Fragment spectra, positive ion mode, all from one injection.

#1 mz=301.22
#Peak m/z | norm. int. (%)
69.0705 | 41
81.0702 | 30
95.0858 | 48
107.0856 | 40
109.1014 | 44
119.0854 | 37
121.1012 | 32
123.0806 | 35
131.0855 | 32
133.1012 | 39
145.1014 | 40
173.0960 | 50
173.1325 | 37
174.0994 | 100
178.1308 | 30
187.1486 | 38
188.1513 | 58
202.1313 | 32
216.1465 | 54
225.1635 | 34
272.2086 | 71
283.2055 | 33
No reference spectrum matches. No formula scored well. Small ions: 109.1014 C8H13+, 95.0858 C7H11+, 81.0702 C6H9+, 69.0705 C5H9+. Observed at 241 s.

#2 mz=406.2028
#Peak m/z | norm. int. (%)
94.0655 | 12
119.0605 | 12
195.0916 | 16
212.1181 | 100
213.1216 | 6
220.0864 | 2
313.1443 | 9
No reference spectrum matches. No formula scored well. Small ions: 119.0605 C7H7N2+, 94.0655 C6H8N+. Observed at 248 s.

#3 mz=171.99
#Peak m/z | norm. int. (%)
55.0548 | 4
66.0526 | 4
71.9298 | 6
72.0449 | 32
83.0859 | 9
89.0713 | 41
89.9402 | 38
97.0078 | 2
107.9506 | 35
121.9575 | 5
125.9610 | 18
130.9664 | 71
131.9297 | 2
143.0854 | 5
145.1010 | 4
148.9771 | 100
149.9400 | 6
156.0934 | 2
Likely inorganic or metal-containing ion. Estimated probability 0.80. Observed at 241 s.

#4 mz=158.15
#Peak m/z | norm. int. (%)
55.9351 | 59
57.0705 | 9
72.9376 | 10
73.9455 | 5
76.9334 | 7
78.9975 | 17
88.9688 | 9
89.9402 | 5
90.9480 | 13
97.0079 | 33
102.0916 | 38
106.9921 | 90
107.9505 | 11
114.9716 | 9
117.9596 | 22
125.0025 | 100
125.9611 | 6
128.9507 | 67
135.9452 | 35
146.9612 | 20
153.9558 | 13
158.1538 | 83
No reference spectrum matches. No formula scored well. Observed at 236 s.

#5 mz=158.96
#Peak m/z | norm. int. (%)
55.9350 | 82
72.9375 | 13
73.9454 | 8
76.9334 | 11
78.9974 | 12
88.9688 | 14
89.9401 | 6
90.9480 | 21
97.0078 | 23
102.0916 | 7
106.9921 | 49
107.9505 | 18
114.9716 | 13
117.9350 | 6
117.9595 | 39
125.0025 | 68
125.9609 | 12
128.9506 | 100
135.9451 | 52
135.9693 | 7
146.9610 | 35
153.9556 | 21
Likely inorganic or metal-containing ion. Estimated probability 0.80. Observed at 243 s.

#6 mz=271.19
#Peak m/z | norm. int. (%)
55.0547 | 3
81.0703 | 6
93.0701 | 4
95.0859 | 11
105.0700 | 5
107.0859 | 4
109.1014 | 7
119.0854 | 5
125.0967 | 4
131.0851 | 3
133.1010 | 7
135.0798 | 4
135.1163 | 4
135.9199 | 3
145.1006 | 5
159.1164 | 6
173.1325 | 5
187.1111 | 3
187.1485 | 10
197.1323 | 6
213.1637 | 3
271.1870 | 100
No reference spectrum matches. No formula scored well. Small ions: 125.0967 C8H13O+, 109.1014 C8H13+, 107.0859 C8H11+, 95.0859 C7H11+, 93.0701 C7H9+, 81.0703 C6H9+, 55.0547 C4H7+. Observed at 244 s.

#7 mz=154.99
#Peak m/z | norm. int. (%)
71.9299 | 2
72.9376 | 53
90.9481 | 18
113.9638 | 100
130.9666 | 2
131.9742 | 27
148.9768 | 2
Likely inorganic or metal-containing ion. Estimated probability 0.80. Observed at 240 s.

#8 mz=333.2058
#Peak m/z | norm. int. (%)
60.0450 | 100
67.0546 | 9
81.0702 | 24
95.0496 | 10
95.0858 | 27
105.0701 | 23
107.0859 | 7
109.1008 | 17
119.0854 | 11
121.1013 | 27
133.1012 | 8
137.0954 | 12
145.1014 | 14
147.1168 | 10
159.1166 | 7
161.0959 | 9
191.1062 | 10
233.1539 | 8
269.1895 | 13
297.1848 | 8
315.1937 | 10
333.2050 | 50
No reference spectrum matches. No formula scored well. Small ions: 145.1014 C11H13+, 119.0854 C9H11+, 109.1008 C8H13+, 105.0701 C8H9+, 95.0858 C7H11+, 95.0496 C6H7O+, 81.0702 C6H9+, 60.0450 C2H6NO+. Observed at 239 s.

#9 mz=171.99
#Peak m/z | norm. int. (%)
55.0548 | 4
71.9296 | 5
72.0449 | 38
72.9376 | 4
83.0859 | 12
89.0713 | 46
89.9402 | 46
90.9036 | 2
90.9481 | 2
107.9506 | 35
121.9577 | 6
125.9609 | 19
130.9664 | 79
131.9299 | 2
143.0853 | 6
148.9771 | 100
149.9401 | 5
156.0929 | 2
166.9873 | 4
Likely inorganic or metal-containing ion. Estimated probability 0.80. Observed at 234 s.

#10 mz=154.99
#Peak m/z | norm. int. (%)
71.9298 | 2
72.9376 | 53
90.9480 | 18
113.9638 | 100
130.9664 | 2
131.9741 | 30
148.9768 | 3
Likely inorganic or metal-containing ion. Estimated probability 0.80. Observed at 243 s.

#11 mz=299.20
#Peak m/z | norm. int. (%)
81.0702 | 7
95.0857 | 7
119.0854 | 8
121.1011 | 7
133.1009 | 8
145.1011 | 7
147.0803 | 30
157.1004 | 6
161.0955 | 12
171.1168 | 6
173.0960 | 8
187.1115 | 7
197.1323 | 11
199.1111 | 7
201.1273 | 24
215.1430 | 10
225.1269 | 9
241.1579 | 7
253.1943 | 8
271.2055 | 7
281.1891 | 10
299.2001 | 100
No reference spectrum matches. No formula scored well. Small ions: 171.1168 C13H15+, 145.1011 C11H13+, 119.0854 C9H11+, 95.0857 C7H11+, 81.0702 C6H9+. Observed at 239 s.

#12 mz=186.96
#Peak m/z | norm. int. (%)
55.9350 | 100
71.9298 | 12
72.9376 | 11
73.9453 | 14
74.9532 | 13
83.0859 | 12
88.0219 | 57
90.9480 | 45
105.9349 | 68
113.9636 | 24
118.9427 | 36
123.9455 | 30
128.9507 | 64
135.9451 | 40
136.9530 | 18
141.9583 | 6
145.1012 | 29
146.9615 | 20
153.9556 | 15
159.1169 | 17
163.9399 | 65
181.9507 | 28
Likely inorganic or metal-containing ion. Estimated probability 0.80. Observed at 243 s.

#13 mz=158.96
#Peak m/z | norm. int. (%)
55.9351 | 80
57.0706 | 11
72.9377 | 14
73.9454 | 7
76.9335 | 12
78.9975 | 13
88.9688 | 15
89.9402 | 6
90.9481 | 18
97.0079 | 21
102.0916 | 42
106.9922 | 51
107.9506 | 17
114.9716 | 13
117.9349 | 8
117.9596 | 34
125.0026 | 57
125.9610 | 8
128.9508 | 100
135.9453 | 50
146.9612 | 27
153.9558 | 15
Likely inorganic or metal-containing ion. Estimated probability 0.80. Observed at 236 s.

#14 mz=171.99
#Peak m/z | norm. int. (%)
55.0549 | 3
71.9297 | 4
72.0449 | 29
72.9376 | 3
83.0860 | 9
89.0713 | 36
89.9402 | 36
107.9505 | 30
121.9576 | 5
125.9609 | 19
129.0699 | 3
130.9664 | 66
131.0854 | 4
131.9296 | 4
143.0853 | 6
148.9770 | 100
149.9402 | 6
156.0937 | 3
Likely inorganic or metal-containing ion. Estimated probability 0.80. Observed at 245 s.

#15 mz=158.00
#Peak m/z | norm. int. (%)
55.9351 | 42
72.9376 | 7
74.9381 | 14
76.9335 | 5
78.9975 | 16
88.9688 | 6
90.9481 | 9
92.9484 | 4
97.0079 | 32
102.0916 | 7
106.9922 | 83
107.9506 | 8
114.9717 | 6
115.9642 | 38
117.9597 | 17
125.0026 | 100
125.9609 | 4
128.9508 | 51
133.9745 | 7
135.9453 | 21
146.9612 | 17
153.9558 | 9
Likely inorganic or metal-containing ion. Estimated probability 0.80. Observed at 247 s.

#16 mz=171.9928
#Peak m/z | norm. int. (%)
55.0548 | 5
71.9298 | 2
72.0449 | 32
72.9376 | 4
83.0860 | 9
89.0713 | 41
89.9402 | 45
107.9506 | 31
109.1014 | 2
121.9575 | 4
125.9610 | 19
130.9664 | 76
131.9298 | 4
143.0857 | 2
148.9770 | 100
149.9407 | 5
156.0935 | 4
Likely inorganic or metal-containing ion. Estimated probability 0.80. Observed at 238 s.

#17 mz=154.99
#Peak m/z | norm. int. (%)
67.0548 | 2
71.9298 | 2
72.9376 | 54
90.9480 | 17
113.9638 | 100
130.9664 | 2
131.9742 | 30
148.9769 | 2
Likely inorganic or metal-containing ion. Estimated probability 0.80. Observed at 236 s.

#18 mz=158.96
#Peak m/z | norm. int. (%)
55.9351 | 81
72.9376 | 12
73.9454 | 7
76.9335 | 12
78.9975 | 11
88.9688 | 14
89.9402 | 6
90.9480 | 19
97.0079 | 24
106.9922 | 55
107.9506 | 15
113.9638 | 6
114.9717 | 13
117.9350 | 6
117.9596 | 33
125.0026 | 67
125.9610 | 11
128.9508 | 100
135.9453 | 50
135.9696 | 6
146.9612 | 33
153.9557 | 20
Likely inorganic or metal-containing ion. Estimated probability 0.80. Observed at 246 s.

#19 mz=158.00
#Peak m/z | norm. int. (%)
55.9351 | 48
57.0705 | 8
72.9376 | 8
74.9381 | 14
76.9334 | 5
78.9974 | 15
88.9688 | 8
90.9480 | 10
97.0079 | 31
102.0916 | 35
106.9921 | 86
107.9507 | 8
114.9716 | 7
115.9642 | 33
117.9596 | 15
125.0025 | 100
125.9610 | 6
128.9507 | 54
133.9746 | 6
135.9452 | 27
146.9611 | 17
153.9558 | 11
Likely inorganic or metal-containing ion. Estimated probability 0.80. Observed at 236 s.

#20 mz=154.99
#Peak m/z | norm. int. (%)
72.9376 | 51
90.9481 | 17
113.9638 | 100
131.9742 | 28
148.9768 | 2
Likely inorganic or metal-containing ion. Estimated probability 0.80. Observed at 247 s.

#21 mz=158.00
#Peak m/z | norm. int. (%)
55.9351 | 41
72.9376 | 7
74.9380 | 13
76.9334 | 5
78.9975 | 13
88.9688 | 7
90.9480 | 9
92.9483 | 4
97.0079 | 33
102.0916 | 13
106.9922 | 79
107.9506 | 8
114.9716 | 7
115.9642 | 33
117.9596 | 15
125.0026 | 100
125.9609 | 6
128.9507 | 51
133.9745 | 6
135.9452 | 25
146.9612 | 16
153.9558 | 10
Likely inorganic or metal-containing ion. Estimated probability 0.80. Observed at 240 s.

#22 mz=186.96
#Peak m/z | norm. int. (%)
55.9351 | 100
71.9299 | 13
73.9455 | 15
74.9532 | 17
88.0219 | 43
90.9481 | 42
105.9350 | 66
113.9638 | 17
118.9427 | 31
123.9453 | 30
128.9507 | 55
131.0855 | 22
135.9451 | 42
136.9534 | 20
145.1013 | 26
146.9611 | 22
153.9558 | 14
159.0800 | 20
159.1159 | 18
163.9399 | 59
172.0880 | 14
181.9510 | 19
Likely inorganic or metal-containing ion. Estimated probability 0.80. Observed at 239 s.

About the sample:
Organism or sample type: Euphorbiaceae
Mass spectrometer: Q-Exactive Plus
Study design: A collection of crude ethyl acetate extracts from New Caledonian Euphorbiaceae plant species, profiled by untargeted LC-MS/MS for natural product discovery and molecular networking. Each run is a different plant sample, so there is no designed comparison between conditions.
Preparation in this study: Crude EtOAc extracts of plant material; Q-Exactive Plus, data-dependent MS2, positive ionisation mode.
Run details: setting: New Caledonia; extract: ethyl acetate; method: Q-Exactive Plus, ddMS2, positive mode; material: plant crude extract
Study: New Caledonian Euphorbiaceae part1
